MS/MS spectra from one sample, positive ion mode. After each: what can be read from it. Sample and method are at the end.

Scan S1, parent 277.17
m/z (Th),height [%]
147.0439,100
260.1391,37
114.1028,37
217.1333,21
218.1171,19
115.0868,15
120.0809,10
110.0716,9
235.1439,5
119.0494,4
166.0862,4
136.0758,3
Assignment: By mass alone: 120.0809 C8H10N+, 115.0868 C5H11N2O+. Elutes at 53 s.

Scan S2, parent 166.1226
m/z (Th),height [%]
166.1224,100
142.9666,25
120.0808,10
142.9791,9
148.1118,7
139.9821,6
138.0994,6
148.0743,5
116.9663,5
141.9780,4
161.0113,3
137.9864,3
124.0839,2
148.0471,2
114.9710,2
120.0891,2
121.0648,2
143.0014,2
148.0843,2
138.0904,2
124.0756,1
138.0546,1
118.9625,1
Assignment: By mass alone: 148.1118 C10H14N+, 121.0648 C8H9O+, 120.0808 C8H10N+. Elutes at 49 s.

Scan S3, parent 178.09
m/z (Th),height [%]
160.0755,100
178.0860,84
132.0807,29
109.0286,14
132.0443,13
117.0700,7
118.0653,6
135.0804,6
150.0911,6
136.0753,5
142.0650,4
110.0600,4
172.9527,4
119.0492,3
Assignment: No annotation. Elutes at 55 s.

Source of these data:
Listed for the study as a whole: Homo sapiens, Felis catus
Instrument: qExactive
Extract: 70% methanol swab extract
Method: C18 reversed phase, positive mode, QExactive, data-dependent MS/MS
Dataset: Fermentation Festival Samples GNPS
MassIVE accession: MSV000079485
